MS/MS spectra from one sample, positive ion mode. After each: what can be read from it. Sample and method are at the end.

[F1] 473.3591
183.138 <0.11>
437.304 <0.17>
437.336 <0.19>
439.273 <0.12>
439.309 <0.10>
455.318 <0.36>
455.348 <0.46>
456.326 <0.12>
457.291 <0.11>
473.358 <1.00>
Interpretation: Peaks explained: 455.348 C30H47O3+, 437.336 C30H45O2+, 183.138 C11H19O2+. Tentative composition C30H49O4+. Retention 220 s.

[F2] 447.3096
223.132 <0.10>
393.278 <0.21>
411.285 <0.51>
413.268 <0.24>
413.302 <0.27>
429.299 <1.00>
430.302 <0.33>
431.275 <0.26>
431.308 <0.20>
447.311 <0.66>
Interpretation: Tentative composition C27H43O5+. This scan alone may not settle the call. Retention 222 s.
Chance of each structure for C27H42O5 [M+H]+: CC(CCC(=O)O)C1CCC2(C)C3C(=O)CC4C(C)(C)C(O)CCC4(C)C3C(=O)CC12C 32% | CC1CCC2(OC1)OC1CC3C4CCC5CC(O)CCC5(C)C4C(=O)C(O)C3(C)C1C2C 6% | not listed 62%

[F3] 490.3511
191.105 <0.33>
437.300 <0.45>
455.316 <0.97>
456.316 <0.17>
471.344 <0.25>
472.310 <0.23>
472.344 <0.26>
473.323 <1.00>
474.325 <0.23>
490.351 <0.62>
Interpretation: Assigned ions: 473.323 C29H45O5+, 455.316 C29H43O4+. Tentative composition C29H48NO5+. Retention 224 s.

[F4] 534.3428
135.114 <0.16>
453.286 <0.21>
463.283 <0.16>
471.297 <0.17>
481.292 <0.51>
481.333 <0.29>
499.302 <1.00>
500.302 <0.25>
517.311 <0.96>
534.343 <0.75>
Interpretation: Tentative composition C30H48NO7+. Retention 224 s.

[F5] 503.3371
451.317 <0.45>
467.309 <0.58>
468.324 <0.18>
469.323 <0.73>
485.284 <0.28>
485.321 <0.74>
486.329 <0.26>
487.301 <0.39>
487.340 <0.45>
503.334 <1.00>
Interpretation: Main product ions: 487.301 C29H43O6+, 485.321 C30H45O5+. Tentative composition C30H47O6+. Retention 227 s.

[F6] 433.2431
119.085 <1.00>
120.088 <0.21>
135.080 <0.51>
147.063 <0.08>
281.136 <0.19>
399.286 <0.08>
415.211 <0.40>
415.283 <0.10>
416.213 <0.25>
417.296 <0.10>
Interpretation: Candidate ion formulas, none certain: C22H33N4O5+, score 0.42. Losses from the precursor: NH3 to 416.213. Retention 227 s.

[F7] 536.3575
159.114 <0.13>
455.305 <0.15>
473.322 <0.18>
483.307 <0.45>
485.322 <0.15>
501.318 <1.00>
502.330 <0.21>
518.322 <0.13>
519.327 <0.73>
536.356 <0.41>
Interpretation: Fragment formulas: 519.327 C30H47O7+, 501.318 C30H45O6+, 483.307 C30H43O5+, 473.322 C29H45O5+. Tentative composition C30H50NO7+. Retention 229 s.

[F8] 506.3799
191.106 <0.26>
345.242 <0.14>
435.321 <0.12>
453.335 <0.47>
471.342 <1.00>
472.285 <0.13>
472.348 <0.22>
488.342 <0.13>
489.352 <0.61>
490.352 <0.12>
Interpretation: Assigned ions: 489.352 C30H49O5+, 471.342 C30H47O4+, 453.335 C30H45O3+, 191.106 C12H15O2+. Tentative composition C30H52NO5+. Retention 230 s.

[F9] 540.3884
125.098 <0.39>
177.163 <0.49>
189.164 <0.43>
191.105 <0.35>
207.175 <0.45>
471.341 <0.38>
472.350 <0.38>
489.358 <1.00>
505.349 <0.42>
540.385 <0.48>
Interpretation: Assigned ions: 505.349 C30H49O6+, 207.175 C14H23O+, 191.105 C12H15O2+. Tentative composition C30H54NO7+. Retention 232 s.

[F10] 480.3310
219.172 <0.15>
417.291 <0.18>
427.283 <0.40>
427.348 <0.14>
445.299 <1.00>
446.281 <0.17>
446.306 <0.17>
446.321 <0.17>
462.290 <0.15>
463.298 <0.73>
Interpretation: Fragments: 445.299 C27H41O5+, 427.283 C27H39O4+, 219.172 C15H23O+. Tentative composition C27H46NO6+. Retention 232 s.
Chance of each structure for C27H42O6 [M+NH4]+: CC1CCC2(OC1)OC1CC3C4CC(=O)C5(O)CC(O)C(O)CC5(C)C4CCC3(C)C1C2C 9% | CC1CCC2(OC1)OC1CC3C4C(O)C=C5CC(O)CCC5(C)C4CC(O)C3(C)C1C2CO 5% | not listed 86%

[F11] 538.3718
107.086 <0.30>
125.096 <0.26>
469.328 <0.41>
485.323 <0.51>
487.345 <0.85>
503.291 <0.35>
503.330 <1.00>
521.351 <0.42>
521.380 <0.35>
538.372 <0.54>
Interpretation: Ion formula C30H52NO7+; adduct and structure open. This scan alone may not settle the call. Retention 234 s.

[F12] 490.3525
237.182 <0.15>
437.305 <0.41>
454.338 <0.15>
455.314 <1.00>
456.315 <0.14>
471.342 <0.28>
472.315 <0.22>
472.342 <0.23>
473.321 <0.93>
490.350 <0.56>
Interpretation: Tentative composition C29H48NO5+. Retention 234 s.

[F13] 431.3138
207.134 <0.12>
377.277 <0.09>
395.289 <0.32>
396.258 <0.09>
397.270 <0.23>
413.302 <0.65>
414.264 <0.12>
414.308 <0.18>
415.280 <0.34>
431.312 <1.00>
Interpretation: Main product ions: 415.280 C26H39O4+, 413.302 C27H41O3+, 397.270 C26H37O3+. Tentative composition C27H43O4+. Retention 237 s.

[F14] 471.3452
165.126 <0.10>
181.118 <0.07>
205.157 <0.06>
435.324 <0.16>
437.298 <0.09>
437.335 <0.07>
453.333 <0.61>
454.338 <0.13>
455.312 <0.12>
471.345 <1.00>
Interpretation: Fragments: 455.312 C29H43O4+, 453.333 C30H45O3+, 435.324 C30H43O2+, 165.126 C11H17O+. Tentative composition C30H47O4+. Retention 239 s.

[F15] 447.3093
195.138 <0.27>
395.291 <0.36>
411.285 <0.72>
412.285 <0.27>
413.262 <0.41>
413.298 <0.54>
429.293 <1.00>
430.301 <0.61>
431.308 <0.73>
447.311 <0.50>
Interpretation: Tentative composition C27H43O5+. This ion alone may not settle the call. Much of the strong signal is not assigned to this ion. Retention 241 s.

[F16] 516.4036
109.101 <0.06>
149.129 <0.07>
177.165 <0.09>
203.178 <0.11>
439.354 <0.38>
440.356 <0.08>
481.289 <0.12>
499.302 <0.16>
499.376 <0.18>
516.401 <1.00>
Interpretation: Fragments: 499.376 C32H51O4+, 439.354 C30H47O2+. Ion C32H54NO4+, likely [M+NH4]+ of C32H50O4; structure open. Retention 243 s.

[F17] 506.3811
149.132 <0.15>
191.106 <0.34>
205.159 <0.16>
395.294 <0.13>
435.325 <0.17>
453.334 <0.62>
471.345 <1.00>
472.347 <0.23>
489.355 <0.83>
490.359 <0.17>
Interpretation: Tentative composition C30H52NO5+. This scan alone may not settle the call. Retention 245 s.

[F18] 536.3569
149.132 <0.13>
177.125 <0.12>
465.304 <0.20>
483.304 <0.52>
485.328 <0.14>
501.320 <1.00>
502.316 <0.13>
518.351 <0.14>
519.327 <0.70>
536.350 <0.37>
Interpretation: Peaks explained: 519.327 C30H47O7+, 518.351 C30H48NO6+, 501.320 C30H45O6+, 465.304 C30H41O4+. Tentative composition C30H50NO7+. Retention 248 s.

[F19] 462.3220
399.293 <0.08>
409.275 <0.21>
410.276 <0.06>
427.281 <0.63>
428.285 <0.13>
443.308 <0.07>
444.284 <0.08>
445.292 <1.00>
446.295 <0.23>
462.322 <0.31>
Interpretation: Losses from the precursor: NH3 to 445.292, H2O + NH3 to 427.281. Retention 249 s.

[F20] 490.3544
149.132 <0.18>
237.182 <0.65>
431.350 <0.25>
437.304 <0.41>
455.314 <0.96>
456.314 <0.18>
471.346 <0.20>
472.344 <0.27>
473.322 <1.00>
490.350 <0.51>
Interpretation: Main product ions: 473.322 C29H45O5+, 455.314 C29H43O4+, 237.182 C15H25O2+. Tentative composition C29H48NO5+. Retention 250 s.

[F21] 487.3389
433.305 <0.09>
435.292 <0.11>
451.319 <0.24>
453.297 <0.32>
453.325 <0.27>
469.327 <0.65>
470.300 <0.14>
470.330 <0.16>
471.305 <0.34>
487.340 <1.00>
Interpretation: Ion formula C30H47O5+; adduct and structure open. This scan alone may not settle the call. Retention 250 s.
Chance of each structure for C30H46O5 [M+H]+: Quillaic acid, CC1(C)CCC2(C(=O)O)C(O)CC3(C)C(=CCC4C5(C)CCC(O)C(C)(C=O)C5CCC43C)C2C1 21% | not listed 79%

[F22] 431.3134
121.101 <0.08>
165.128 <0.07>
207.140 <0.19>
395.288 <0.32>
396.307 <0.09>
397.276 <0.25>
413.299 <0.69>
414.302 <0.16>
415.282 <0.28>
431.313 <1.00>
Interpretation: Ion formula C27H43O4+; adduct and structure open. This scan alone may not settle the call. Retention 251 s.

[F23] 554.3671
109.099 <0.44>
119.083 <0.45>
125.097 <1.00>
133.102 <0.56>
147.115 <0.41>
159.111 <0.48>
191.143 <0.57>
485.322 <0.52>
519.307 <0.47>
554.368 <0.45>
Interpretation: Ion formula C30H52NO8+; adduct and structure open. This scan alone may not settle the call. Retention 252 s.

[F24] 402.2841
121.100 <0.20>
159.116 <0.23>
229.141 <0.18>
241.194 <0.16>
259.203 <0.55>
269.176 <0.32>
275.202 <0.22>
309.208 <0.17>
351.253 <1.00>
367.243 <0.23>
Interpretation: Ion C21H40NO6+, likely [M+NH4]+ of C21H36O6; structure open. Retention 254 s.

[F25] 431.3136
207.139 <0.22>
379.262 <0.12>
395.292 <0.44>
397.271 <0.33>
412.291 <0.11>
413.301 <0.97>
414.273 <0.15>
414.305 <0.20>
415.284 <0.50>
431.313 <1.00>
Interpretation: Fragment formulas: 415.284 C26H39O4+, 413.301 C27H41O3+, 397.271 C26H37O3+, 395.292 C27H39O2+, 379.262 C26H35O2+, 207.139 C13H19O2+. Tentative composition C27H43O4+. Retention 255 s.

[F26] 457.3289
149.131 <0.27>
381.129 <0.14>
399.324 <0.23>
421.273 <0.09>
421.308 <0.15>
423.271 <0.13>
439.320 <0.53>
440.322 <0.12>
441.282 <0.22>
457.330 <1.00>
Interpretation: Candidate ion formulas, none certain: C29H45O4+, score 0.72; C24H45N2O6+, score 0.22. Losses from the precursor: H2O to 439.320, 2 H2O to 421.308. Retention 257 s.

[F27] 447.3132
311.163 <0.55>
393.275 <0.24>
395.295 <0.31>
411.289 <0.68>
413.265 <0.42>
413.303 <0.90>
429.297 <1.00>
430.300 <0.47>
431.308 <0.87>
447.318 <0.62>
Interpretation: Losses from the precursor: 2 H2O to 411.289. Retention 258 s.

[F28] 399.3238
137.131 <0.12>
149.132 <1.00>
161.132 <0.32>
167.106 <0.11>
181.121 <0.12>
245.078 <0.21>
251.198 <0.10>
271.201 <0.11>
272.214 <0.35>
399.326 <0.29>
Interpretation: Peaks explained: 251.198 C16H27O2+, 181.121 C11H17O2+, 167.106 C10H15O2+. Tentative composition C27H43O2+. Retention 258 s.

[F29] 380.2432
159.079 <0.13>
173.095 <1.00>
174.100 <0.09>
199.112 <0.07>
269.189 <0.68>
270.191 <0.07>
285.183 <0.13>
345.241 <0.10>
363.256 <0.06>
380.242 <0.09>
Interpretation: Main product ions: 285.183 C19H25O2+, 269.189 C19H25O+, 199.112 C14H15O+, 173.095 C12H13O+, 159.079 C11H11O+. Tentative composition C21H34NO5+. Retention 259 s.

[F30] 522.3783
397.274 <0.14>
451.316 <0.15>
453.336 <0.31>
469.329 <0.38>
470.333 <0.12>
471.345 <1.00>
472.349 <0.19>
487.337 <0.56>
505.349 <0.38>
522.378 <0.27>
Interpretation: Peaks explained: 505.349 C30H49O6+, 487.337 C30H47O5+, 469.329 C30H45O4+, 451.316 C30H43O3+. Ion C30H52NO6+, likely [M+NH4]+ of C30H48O6; structure open. Retention 260 s.

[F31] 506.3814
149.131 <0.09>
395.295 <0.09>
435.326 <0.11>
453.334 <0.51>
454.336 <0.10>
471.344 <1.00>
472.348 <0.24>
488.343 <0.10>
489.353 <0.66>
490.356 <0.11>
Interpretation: Peaks explained: 489.353 C30H49O5+, 471.344 C30H47O4+, 453.334 C30H45O3+, 435.326 C30H43O2+. Tentative composition C30H52NO5+. Retention 260 s.

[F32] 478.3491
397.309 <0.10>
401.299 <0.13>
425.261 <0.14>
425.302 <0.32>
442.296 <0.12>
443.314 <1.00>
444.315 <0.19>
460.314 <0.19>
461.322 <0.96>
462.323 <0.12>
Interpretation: Candidate ion formulas, none certain: C28H48NO5+, score 0.36. Losses from the precursor: NH3 to 461.322, H2O + NH3 to 443.314. Retention 261 s.

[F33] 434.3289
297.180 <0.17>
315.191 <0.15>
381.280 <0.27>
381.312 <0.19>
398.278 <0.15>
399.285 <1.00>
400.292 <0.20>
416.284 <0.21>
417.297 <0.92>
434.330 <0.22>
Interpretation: Peaks explained: 417.297 C26H41O4+, 399.285 C26H39O3+, 381.280 C26H37O2+. Tentative composition C26H44NO4+. Retention 261 s.

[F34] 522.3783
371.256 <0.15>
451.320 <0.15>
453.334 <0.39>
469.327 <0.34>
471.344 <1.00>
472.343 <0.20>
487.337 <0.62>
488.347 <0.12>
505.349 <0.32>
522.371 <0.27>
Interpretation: Assigned ions: 505.349 C30H49O6+, 487.337 C30H47O5+, 472.343 C29H46NO4+, 469.327 C30H45O4+. Ion formula C30H52NO6+; adduct and structure open. Retention 261 s.

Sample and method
Source: Euphorbia platyclada
Instrument: Maxis II q-TOF
Preparation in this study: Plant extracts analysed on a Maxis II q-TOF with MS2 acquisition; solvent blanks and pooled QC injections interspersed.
Title: Various plant parts
